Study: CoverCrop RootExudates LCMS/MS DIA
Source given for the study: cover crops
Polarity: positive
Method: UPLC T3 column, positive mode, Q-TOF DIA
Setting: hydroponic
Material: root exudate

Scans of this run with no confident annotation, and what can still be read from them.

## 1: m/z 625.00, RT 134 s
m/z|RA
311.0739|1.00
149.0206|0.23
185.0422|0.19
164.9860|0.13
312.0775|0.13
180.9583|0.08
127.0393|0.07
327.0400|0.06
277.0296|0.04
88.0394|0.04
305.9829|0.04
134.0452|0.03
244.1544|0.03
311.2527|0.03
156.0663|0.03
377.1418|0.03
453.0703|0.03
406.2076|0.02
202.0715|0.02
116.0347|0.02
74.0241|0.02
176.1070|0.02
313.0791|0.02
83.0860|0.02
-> Likely inorganic or metal-containing ion. This scan alone may not settle the call.

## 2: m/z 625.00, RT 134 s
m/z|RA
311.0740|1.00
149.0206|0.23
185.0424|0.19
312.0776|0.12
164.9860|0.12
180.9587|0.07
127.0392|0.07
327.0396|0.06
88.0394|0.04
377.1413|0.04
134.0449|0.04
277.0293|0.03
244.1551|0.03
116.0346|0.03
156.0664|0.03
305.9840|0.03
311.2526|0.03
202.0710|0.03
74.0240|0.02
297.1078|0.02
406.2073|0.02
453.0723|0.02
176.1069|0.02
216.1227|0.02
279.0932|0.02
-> Likely inorganic or metal-containing ion. This scan alone may not settle the call.

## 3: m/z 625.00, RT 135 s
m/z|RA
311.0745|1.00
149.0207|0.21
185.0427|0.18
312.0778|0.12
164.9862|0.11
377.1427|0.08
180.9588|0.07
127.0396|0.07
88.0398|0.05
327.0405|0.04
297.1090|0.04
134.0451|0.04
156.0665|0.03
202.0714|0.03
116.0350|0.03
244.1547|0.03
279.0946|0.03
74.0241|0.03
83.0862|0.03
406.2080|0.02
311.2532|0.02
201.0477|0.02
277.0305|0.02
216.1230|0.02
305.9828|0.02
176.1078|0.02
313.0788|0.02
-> Likely inorganic or metal-containing ion. This scan alone may not settle the call.

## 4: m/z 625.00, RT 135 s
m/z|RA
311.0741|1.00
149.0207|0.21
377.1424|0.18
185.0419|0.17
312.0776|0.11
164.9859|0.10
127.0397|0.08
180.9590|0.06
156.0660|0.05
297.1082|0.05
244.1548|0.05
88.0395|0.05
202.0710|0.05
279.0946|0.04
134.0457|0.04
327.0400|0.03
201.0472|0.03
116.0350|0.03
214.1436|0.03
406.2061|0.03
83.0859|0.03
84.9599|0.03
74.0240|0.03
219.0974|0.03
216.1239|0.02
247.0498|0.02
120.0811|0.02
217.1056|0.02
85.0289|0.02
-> Likely inorganic or metal-containing ion. This scan alone may not settle the call.

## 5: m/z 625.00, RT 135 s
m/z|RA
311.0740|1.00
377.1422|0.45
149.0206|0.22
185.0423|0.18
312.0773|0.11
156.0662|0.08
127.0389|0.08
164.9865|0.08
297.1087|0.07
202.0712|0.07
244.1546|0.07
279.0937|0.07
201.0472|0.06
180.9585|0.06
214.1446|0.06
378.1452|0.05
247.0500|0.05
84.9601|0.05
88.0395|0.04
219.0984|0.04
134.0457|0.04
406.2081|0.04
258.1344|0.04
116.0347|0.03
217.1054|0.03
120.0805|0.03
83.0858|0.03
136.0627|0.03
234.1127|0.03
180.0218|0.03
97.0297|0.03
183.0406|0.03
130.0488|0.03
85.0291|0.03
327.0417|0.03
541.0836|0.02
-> Likely inorganic or metal-containing ion. This scan alone may not settle the call.

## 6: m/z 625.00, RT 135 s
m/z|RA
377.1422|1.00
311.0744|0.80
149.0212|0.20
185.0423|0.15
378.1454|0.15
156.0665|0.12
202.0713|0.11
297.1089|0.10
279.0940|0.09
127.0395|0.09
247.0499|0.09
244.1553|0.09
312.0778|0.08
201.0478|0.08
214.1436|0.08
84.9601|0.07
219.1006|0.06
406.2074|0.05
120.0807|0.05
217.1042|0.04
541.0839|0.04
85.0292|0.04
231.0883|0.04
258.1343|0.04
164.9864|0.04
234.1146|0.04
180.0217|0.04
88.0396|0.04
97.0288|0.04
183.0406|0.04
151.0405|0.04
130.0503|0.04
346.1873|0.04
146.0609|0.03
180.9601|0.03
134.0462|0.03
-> Likely inorganic or metal-containing ion. This scan alone may not settle the call.

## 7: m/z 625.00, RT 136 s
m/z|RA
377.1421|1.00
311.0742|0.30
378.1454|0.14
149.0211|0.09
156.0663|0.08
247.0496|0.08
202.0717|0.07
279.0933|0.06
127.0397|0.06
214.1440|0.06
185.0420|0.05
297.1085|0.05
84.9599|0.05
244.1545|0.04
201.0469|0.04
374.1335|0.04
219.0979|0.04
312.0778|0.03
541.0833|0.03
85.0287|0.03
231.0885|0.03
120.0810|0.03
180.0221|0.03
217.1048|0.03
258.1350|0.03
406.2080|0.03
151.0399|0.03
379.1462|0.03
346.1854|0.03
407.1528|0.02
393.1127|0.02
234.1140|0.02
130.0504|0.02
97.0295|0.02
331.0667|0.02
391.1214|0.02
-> Likely inorganic or metal-containing ion. This scan alone may not settle the call.

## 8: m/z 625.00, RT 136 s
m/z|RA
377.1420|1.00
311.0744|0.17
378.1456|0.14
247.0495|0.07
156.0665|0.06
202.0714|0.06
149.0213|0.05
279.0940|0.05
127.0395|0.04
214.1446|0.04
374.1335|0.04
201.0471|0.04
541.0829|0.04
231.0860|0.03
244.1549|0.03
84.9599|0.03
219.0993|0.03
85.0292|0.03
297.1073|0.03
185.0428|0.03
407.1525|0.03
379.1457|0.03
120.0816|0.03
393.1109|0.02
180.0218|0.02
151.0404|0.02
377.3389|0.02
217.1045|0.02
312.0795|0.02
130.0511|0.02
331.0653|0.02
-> Likely inorganic or metal-containing ion. This scan alone may not settle the call.

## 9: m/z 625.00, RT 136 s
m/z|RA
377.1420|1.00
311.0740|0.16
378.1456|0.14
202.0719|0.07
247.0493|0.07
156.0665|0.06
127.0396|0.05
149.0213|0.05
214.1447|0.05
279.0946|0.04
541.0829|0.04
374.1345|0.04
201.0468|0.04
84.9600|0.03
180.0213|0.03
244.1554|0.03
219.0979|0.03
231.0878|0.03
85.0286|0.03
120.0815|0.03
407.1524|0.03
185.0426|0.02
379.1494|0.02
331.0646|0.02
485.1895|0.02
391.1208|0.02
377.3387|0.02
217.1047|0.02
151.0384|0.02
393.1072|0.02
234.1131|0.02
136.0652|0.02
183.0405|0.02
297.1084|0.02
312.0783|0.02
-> Likely inorganic or metal-containing ion. This scan alone may not settle the call.

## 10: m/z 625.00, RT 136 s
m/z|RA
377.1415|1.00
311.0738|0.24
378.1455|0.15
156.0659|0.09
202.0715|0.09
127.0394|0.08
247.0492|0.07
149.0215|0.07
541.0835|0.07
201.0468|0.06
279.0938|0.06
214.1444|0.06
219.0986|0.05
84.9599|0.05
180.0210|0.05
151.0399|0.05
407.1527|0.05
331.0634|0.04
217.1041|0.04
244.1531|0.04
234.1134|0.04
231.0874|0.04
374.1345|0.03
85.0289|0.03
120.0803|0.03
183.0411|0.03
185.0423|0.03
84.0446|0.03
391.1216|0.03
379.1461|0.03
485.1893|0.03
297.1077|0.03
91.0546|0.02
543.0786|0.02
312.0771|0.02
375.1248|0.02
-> Likely inorganic or metal-containing ion. This scan alone may not settle the call.

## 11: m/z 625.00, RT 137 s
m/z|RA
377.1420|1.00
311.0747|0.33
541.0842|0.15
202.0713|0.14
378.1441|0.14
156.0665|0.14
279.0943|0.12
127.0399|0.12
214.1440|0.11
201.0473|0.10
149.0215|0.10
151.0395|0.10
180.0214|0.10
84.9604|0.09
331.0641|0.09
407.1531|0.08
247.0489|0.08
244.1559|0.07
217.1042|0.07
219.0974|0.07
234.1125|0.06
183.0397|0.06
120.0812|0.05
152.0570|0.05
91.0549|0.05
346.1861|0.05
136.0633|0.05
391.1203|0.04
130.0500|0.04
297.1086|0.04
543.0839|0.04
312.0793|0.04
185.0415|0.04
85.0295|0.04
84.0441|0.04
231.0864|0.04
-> Likely inorganic or metal-containing ion. This scan alone may not settle the call.

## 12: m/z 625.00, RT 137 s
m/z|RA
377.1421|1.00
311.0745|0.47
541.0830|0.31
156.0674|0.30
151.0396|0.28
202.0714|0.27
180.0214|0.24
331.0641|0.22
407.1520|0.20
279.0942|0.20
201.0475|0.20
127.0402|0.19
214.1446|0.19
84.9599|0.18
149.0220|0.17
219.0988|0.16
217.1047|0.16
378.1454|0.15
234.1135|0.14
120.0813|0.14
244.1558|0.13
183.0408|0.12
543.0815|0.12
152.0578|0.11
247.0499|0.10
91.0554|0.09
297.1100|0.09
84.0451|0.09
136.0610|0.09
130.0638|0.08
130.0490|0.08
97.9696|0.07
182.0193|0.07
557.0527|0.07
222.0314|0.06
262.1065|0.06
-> Likely inorganic or metal-containing ion. This scan alone may not settle the call.

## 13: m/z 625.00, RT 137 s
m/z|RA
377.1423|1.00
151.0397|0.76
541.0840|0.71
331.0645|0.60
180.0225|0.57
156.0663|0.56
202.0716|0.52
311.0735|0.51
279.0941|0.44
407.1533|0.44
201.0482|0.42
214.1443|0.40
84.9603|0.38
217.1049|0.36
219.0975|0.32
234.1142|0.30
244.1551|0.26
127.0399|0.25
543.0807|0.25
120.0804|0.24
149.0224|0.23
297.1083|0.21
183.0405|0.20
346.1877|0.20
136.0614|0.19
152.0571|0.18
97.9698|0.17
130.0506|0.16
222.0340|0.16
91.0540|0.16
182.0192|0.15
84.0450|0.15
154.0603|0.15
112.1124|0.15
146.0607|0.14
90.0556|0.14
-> Likely inorganic or metal-containing ion. This scan alone may not settle the call.

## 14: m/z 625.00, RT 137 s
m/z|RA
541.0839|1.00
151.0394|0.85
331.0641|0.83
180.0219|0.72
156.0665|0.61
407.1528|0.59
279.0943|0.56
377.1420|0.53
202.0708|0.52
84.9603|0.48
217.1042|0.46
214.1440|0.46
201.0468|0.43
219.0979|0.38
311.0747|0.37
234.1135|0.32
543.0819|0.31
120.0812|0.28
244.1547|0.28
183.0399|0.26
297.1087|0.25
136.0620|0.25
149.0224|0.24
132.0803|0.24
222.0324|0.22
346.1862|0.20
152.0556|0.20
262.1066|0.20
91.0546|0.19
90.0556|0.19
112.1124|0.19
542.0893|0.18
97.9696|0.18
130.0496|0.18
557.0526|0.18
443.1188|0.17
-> Likely inorganic or metal-containing ion. This scan alone may not settle the call.

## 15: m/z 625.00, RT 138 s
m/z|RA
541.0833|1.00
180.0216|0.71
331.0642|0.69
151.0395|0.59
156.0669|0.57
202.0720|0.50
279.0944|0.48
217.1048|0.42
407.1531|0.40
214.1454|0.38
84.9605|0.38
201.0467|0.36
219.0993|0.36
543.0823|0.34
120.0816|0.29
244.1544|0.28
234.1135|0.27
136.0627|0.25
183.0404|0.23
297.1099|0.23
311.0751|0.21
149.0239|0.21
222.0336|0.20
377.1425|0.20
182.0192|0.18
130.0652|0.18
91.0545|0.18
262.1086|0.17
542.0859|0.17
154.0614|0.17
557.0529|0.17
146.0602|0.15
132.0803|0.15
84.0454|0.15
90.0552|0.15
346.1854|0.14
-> Likely inorganic or metal-containing ion. This scan alone may not settle the call.

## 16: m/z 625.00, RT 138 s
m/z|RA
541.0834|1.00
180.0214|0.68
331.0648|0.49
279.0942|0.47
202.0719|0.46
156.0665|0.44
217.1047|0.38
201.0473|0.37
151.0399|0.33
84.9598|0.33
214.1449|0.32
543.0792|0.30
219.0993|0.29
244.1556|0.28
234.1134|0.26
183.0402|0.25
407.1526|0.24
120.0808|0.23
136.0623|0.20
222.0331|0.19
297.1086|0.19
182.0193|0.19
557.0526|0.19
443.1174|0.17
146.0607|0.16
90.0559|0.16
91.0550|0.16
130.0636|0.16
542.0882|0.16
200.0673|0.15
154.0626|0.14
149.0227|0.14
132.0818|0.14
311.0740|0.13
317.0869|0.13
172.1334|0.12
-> Likely inorganic or metal-containing ion. This scan alone may not settle the call.
